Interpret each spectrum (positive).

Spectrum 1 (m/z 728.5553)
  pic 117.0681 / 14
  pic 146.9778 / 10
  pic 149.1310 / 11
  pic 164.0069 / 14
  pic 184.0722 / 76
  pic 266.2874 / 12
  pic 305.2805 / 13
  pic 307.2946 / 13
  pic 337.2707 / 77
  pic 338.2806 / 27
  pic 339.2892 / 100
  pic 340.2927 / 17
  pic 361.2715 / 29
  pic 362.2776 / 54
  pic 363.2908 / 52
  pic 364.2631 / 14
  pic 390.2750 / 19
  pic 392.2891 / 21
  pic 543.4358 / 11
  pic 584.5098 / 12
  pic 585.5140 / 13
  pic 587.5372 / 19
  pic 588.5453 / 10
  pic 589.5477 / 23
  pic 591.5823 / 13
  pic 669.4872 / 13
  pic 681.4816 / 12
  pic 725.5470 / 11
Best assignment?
Best ion formula, uncertain: C41H79NO7P+. Class: Glycerophospholipids. (p = 0.81). Eluted at 746 s.
Assigned peaks: 589.5477 C39H73O3+ | 588.5453 C35H75NO3P+ | 587.5372 C39H71O3+ | 584.5098 C35H71NO3P+ | 363.2908 C26H37N+• | 362.2776 C19H41NO3P+ | 361.2715 C23H37O3+ | 339.2892 C24H37N+• | 337.2707 C21H37O3+ | 305.2805 C21H37O+ | 149.1310 C11H17+ | 117.0681 C9H9+

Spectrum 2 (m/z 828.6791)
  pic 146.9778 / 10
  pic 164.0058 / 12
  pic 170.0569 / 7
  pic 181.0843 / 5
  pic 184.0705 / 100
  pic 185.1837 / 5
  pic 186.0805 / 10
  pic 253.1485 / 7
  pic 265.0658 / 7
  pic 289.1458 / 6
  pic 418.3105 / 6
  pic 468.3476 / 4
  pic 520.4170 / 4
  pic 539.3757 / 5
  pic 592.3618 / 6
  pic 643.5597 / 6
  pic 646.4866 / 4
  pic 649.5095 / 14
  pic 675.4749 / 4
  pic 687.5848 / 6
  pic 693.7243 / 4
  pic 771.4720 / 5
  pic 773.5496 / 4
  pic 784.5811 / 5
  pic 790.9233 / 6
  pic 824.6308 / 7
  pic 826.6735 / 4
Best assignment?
Best ion formula, uncertain: C48H95NO7P+. (p = 0.58). Eluted at 749 s.
Assigned peaks: 649.5095 C36H74O7P+ | 181.0843 C10H13O3+ | 170.0569 C4H13NO4P+

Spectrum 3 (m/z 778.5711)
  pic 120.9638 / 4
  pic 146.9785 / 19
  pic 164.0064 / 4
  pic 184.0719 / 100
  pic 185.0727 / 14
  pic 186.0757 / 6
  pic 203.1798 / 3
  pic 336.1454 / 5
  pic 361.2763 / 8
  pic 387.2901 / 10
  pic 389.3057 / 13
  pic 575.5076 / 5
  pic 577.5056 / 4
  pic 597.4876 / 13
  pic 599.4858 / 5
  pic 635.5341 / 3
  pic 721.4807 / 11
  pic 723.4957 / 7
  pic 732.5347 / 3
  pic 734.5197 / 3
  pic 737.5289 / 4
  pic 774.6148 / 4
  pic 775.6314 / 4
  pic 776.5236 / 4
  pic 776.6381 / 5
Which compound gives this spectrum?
Ion C45H81NO7P+, likely [M+H]+ of C45H80NO7P; structure open. Class: Glycerophospholipids. (p = 0.75). Eluted at 752 s.
Assigned peaks: 389.3057 C28H39N+• | 387.2901 C28H37N+•

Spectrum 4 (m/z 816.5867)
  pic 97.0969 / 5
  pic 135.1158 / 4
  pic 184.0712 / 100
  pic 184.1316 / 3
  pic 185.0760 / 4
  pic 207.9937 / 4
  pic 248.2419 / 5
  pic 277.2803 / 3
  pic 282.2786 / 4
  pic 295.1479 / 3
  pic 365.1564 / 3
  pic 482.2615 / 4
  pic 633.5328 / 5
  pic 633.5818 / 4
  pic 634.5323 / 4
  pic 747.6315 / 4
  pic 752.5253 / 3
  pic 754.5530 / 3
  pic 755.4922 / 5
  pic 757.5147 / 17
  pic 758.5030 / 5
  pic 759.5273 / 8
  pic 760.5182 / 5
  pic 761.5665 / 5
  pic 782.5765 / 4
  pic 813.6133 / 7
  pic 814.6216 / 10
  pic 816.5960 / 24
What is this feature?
Best ion formula, uncertain: C48H83NO7P+. A better scan would help confirm this. (p = 0.70). Eluted at 754 s.
Assigned peaks: 760.5182 C44H75NO7P+ | 759.5273 C45H76O7P+ | 758.5030 C44H73NO7P+ | 757.5147 C45H74O7P+ | 135.1158 C10H15+

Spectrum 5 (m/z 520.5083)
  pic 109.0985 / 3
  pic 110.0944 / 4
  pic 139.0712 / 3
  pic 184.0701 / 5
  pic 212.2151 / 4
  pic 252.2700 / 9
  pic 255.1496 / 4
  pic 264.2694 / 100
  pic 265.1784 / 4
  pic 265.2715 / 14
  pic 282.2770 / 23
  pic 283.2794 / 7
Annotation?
The ion is C34H66NO2+. A better scan would help confirm this. Eluted at 755 s.

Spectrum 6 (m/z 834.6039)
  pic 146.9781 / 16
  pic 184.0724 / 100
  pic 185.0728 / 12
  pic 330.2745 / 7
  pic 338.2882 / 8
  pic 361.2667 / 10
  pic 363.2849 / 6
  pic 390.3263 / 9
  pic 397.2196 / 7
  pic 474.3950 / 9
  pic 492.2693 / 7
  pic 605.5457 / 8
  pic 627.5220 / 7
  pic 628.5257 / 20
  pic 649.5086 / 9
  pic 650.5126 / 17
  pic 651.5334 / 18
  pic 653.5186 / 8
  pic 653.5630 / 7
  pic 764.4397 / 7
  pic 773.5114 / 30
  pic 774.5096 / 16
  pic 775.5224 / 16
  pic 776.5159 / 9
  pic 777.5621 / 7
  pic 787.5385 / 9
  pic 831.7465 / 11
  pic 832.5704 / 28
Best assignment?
A weak lead: PC 40:6, C48H84NO8P, [M+H]+. A better scan would help confirm this. (p = 0.66). Eluted at 757 s.
Assigned peaks: 776.5159 C44H75NO8P+ | 775.5224 C45H76O8P+ | 774.5096 C45H75O8P+• | 649.5086 C36H74O7P+ | 628.5257 C40H70NO4+ | 605.5457 C39H73O4+ | 492.2693 C23H43NO8P+ | 363.2849 C23H39O3+ | 330.2745 C22H36NO+

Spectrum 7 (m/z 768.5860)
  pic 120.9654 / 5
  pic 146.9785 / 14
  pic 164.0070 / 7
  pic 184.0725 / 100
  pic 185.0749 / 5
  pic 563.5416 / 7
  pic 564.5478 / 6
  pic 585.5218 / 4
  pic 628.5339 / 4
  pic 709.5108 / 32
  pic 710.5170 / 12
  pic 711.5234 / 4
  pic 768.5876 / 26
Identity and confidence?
Best ion formula, uncertain: C44H83NO7P+. A better scan would help confirm this. (p = 0.68). Eluted at 757 s.
Assigned peaks: 768.5876 C44H83NO7P+ precursor | 711.5234 C41H76O7P+ | 709.5108 C41H74O7P+ | 564.5478 C40H70N+

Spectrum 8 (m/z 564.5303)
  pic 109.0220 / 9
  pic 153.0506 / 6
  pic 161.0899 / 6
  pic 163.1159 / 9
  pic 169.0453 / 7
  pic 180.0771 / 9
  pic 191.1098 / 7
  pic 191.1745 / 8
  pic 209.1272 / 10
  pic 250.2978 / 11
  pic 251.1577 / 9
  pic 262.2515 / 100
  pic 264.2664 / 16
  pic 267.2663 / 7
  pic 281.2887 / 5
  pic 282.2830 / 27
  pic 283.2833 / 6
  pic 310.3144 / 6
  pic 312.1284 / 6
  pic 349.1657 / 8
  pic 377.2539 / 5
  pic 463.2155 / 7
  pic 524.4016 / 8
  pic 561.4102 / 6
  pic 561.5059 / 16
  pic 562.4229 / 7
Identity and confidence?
A weak lead: Cer 36:2;O2, C36H69NO3, [M+H]+. A better scan would help confirm this. (p = 0.67). Eluted at 760 s.
Assigned peaks: 267.2663 C18H35O+ | 264.2664 C18H34N+ | 262.2515 C18H32N+

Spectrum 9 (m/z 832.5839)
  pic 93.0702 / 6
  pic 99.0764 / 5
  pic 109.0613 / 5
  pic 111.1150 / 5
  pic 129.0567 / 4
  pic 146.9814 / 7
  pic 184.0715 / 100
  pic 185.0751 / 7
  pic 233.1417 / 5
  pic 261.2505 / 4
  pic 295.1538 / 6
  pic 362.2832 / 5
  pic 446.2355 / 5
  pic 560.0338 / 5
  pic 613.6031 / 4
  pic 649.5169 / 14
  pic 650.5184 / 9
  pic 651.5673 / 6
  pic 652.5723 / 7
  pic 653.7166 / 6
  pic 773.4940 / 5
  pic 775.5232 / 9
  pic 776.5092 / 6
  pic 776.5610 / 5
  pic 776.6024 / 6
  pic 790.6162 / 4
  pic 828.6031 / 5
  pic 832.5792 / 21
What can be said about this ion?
Likely the lipid PC 40:7 (C48H82NO8P, [M+H]+). (p = 0.75). Eluted at 776 s.
Assigned peaks: 832.5792 C48H83NO8P+ precursor | 775.5232 C45H76O8P+ | 362.2832 C26H36N+ | 111.1150 C8H15+

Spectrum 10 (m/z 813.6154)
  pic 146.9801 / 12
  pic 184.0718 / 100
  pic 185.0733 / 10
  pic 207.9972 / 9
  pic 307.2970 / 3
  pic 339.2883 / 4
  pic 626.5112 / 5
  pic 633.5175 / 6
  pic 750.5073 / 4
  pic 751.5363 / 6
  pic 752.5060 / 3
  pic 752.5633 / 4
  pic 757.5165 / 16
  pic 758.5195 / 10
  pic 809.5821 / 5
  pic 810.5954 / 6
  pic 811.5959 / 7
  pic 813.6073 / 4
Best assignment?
Likely the lipid PC 38:3 (C46H86NO8P, [M+H]+). What was isolated is the M+1 isotope of that ion. (p = 0.72). Eluted at 776 s.

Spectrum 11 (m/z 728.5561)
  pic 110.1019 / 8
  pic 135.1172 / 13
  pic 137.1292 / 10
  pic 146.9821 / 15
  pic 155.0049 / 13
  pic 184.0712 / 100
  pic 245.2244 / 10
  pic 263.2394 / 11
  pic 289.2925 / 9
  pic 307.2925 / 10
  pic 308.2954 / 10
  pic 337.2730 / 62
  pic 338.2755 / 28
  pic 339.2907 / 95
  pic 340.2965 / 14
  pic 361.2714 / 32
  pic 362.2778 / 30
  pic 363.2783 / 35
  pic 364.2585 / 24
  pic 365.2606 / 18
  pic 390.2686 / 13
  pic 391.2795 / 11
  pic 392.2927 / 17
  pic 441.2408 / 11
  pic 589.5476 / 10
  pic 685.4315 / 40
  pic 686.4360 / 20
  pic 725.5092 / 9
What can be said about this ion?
Likely the lipid PE O-36:3 (C41H78NO7P, [M+H]+). (p = 0.75). Eluted at 779 s.
Assigned peaks: 589.5476 C39H73O3+ | 392.2927 C27H38NO+ | 391.2795 C24H39O4+ | 362.2778 C19H41NO3P+ | 361.2714 C23H37O3+ | 339.2907 C24H37N+• | 245.2244 C18H29+ | 146.9821 C4H4O4P+

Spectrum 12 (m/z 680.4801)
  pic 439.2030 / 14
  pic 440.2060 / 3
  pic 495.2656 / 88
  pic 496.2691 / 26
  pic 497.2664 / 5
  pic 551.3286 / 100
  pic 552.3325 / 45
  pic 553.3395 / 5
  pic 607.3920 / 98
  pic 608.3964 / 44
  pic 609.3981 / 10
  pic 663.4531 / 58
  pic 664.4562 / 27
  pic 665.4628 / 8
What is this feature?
Best ion formula, uncertain: C42H67NO4P+. Eluted at 781 s.

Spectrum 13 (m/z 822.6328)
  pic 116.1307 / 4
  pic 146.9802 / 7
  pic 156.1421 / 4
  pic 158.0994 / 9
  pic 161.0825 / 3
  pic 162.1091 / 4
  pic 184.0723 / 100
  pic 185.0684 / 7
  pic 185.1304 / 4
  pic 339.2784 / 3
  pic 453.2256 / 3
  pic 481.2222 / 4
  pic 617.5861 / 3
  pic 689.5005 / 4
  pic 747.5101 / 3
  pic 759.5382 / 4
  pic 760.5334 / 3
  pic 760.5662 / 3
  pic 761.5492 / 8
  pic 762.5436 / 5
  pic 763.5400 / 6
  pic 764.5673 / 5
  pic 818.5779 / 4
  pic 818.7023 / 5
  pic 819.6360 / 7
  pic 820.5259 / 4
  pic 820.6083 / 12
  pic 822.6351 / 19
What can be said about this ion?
Ion C48H89NO7P+, likely [M+H]+ of C48H88NO7P; structure open. (p = 0.75). Eluted at 782 s.
Assigned peaks: 822.6351 C48H89NO7P+ precursor | 185.1304 C14H17+

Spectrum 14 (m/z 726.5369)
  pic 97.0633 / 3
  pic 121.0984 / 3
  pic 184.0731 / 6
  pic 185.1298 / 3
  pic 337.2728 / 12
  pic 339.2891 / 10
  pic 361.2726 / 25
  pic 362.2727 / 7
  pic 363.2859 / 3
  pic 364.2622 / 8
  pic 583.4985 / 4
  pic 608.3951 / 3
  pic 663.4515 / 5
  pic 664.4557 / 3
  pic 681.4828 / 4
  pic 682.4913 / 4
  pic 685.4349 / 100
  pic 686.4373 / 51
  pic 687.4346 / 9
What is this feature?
Best ion formula, uncertain: C41H77NO7P+. A better scan would help confirm this. Some main peaks are unassigned, so the spectrum may be mixed. Eluted at 783 s.

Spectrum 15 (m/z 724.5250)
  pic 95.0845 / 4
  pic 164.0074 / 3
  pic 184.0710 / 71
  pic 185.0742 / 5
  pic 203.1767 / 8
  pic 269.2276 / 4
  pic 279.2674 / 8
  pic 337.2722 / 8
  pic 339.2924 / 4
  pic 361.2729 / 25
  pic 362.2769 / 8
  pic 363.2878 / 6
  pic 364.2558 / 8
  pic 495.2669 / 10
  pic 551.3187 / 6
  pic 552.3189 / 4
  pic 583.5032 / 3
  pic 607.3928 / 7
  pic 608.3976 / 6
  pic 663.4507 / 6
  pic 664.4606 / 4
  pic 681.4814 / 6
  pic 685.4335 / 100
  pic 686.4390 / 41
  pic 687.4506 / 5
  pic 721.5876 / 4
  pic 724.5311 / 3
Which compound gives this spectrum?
The ion is C39H76NNaO7P+. This ion alone may not settle the call. Some main peaks are unassigned, so the spectrum may be mixed. Eluted at 784 s.

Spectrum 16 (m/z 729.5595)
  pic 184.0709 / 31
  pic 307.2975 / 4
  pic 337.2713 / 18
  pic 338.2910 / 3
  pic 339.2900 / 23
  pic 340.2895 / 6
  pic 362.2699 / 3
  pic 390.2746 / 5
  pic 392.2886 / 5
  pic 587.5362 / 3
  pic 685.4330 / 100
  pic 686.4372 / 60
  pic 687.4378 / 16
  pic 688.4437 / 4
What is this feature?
Best ion formula, uncertain: C41H79NO7P+. What was isolated is the M+1 isotope of that ion. Eluted at 784 s.

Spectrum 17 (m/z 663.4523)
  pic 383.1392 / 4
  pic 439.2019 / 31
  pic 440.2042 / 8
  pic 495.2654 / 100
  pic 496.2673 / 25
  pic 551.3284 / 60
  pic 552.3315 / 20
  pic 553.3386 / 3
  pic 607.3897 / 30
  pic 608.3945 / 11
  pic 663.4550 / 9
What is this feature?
The ion is C42H64O4P+. Eluted at 785 s.

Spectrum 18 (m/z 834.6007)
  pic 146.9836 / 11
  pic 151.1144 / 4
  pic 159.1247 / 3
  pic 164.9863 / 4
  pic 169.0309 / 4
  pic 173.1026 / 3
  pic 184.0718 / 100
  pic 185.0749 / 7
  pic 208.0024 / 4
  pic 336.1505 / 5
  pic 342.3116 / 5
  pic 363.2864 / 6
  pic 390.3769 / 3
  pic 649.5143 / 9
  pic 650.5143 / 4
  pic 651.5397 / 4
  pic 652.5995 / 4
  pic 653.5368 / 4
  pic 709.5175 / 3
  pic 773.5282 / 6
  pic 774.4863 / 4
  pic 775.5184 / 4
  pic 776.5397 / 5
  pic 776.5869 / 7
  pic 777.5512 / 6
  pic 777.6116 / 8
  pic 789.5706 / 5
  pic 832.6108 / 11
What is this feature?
Likely the lipid PC 40:6 (C48H84NO8P, [M+H]+). (p = 0.90). Eluted at 786 s.
Assigned peaks: 789.5706 C47H82O7P+ | 776.5869 C46H83NO6P+ | 775.5184 C45H76O8P+ | 652.5995 C44H78NO2+ | 363.2864 C23H39O3+ | 342.3116 C24H40N+ | 146.9836 C4H4O4P+

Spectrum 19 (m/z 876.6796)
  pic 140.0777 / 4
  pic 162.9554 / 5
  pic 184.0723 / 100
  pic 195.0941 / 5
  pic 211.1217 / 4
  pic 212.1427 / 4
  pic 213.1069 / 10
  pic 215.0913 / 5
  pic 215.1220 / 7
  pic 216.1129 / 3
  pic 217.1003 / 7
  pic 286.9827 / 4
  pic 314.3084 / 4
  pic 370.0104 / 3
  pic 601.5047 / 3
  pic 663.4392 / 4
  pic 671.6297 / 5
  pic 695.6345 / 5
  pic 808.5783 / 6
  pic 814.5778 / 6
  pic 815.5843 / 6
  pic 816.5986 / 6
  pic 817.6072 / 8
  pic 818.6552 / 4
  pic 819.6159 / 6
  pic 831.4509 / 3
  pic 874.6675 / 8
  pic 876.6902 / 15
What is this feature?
Likely the lipid PC O-44:6 (C52H94NO7P, [M+H]+). (p = 0.73). Eluted at 786 s.
Assigned peaks: 819.6159 C49H88O7P+ | 817.6072 C49H86O7P+ | 671.6297 C45H83O3+ | 217.1003 C17H13+ | 212.1427 C15H18N+

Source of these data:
Source: Homo sapiens
MS platform: maXis
Run details: clinical group: cystic fibrosis; method: Bruker maXis Impact II, C18 reversed-phase LC-MS/MS; extract: ethyl acetate and methanol; material: sputum
Title: Longitudinal CF Sputum Samples
Repository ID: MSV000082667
